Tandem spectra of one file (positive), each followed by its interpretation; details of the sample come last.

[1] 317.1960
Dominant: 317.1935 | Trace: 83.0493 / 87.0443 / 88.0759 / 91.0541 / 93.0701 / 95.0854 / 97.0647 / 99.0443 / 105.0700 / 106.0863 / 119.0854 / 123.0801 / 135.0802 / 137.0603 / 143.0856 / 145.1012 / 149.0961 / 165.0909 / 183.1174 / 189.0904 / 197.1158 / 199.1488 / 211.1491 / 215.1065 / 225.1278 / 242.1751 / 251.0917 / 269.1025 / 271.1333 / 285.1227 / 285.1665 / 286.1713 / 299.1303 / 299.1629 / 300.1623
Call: Fragments with one fitting formula: 106.0863 C4H12NO2+, 105.0700 C8H9+, 95.0854 C7H11+, 93.0701 C7H9+, 91.0541 C7H7+, 88.0759 C4H10NO+, 87.0443 C4H7O2+. It comes off at 6.0 min.

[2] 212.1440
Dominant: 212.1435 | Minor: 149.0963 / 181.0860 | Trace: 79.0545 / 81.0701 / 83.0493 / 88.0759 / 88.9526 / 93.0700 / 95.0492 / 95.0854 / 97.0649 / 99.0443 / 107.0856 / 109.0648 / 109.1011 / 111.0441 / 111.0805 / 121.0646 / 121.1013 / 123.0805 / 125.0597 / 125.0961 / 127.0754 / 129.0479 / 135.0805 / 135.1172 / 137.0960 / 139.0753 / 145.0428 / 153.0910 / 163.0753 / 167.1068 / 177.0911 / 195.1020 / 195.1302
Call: Fragments with one fitting formula: 107.0856 C8H11+, 93.0700 C7H9+, 81.0701 C6H9+, 79.0545 C6H7+. It comes off at 6.0 min.

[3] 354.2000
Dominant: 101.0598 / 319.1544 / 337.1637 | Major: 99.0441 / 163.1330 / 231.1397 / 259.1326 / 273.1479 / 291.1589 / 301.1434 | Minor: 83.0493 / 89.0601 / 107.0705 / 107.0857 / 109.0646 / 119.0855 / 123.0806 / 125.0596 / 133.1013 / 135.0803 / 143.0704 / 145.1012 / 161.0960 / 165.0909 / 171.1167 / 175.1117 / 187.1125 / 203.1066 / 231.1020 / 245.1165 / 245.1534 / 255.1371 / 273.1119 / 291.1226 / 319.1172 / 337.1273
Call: Fragments with one fitting formula: 171.1167 C13H15+, 163.1330 C8H19O3+, 145.1012 C11H13+, 133.1013 C10H13+, 119.0855 C9H11+, 107.0857 C8H11+, 107.0705 C4H11O3+, 89.0601 C4H9O2+. Possible markers: 89.0601 (polyethylene glycol unit). It comes off at 6.0 min.

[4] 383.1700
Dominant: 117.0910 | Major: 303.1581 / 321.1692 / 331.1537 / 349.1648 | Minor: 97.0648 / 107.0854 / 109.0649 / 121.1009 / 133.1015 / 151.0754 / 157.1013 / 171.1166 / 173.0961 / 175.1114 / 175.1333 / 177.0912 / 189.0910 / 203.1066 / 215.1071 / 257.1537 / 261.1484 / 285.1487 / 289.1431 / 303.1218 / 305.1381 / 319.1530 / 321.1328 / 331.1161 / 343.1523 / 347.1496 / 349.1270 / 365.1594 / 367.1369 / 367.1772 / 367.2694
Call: Ion formula probably C19H27O8+. Confidence 0.66. It comes off at 6.1 min.
Peak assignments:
97.0648 C6H9O+
107.0854 C8H11+
109.0649 C7H9O+
117.0910 C6H13O2+
121.1009 C9H13+
133.1015 C10H13+
151.0754 C9H11O2+
157.1013 C12H13+
171.1166 C13H15+
173.0961 C12H13O+
175.1114 C12H15O+
175.1333 C9H19O3+
177.0912 C11H13O2+
189.0910 C12H13O2+
203.1066 C13H15O2+
215.1071 C14H15O2+
257.1537 C17H21O2+
261.1484 C16H21O3+
285.1487 C18H21O3+ (CH6O5 lost)
289.1431 C17H21O4+ (C2H6O4 lost)
303.1218 C17H19O5+ (C2H8O3 lost)
303.1581 C18H23O4+ (CH4O4 lost)
305.1381 C17H21O5+ (C2H6O3 lost)
319.1530 C18H23O5+ (CH2O2 + H2O lost)
321.1328 C17H21O6+ (C2H6O2 lost)
321.1692 C18H25O5+ (CH2O3 lost)
331.1161 C18H19O6+ (CH8O2 lost)
347.1496 C19H23O6+ (2 H2O lost)
349.1270 C18H21O7+ (CH6O lost)
365.1594 C19H25O7+ (H2O lost)
367.1369 C18H23O8+ (CH4 lost)

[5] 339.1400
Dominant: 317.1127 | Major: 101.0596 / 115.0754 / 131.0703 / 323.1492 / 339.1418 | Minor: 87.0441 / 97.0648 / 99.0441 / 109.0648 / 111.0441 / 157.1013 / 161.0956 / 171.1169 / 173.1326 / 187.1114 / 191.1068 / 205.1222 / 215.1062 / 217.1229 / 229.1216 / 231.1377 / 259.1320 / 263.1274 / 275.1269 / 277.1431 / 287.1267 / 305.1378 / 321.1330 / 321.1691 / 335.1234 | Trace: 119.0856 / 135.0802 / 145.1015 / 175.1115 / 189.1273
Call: Fragments with one fitting formula: 173.1326 C13H17+, 171.1169 C13H15+, 157.1013 C12H13+, 145.1015 C11H13+, 119.0856 C9H11+, 87.0441 C4H7O2+. It comes off at 6.1 min.

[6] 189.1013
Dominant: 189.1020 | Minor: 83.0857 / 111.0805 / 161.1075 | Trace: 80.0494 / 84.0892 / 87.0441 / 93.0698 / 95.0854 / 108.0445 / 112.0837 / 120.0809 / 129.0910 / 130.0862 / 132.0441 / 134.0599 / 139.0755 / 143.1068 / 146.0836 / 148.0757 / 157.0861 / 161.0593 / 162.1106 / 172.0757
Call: Ion formula C11H13N2O+; adduct and structure open. Confidence 1.00. It comes off at 6.1 min.
Peak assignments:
80.0494 C5H6N+
93.0698 C7H9+ (C4H4N2O lost)
95.0854 C7H11+ (C4H2N2O lost)
108.0445 C6H6NO+ (C5H7N lost)
111.0805 C7H11O+ (C4H2N2 lost)
120.0809 C8H10N+ (C3H3NO lost)
132.0441 C8H6NO+ (C3H7N lost)
134.0599 C8H8NO+ (C3H5N lost)
148.0757 C9H10NO+ (C2H3N lost)
161.1075 C10H13N2+ (CO lost)
172.0757 C11H10NO+ (NH3 lost)
189.1020 precursor

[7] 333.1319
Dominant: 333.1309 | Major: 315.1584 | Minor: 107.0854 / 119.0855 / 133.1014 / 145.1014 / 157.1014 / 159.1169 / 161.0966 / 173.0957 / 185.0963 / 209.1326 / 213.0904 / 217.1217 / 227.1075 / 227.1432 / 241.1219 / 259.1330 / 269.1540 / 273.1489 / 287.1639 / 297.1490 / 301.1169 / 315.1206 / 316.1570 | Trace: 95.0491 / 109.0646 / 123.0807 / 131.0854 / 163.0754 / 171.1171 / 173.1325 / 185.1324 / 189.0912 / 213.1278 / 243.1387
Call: Ion formula probably C16H22NaO6+. This ion alone may not settle the call. Confidence 0.69. It comes off at 6.2 min.
Peak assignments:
95.0491 C6H7O+
107.0854 C8H11+
109.0646 C7H9O+
119.0855 C9H11+
123.0807 C8H11O+
131.0854 C10H11+
133.1014 C10H13+
145.1014 C11H13+
157.1014 C12H13+
159.1169 C12H15+
161.0966 C11H13O+
163.0754 C10H11O2+
171.1171 C13H15+
173.0957 C12H13O+
173.1325 C13H17+
185.0963 C13H13O+
185.1324 C14H17+
189.0912 C12H13O2+
213.0904 C14H13O2+
213.1278 C15H17O+
217.1217 C14H17O2+
227.1075 C15H15O2+
241.1219 C16H17O2+ (H5NaO4 lost)
259.1330 C16H19O3+ (H3NaO3 lost)
315.1206 C16H20NaO5+ (H2O lost)
333.1309 precursor

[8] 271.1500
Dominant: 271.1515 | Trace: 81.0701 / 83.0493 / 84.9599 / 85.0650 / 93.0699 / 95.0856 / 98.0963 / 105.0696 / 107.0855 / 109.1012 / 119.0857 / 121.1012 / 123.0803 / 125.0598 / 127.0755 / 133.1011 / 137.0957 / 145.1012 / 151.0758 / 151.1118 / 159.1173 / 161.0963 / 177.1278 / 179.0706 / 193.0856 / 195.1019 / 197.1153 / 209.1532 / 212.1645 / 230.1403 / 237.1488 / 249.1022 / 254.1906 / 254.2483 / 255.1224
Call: Fragments with one fitting formula: 145.1012 C11H13+, 133.1011 C10H13+, 121.1012 C9H13+, 119.0857 C9H11+, 109.1012 C8H13+, 107.0855 C8H11+, 105.0696 C8H9+, 95.0856 C7H11+, 93.0699 C7H9+, 81.0701 C6H9+. It comes off at 6.2 min.

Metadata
Source given for the study: environmental samples
MS platform: Q Exactive
Preparation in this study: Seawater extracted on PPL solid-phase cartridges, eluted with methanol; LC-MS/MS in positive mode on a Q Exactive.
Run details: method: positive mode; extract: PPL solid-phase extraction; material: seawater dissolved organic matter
Project: Marine DOM Hawaii K-Bay Survey
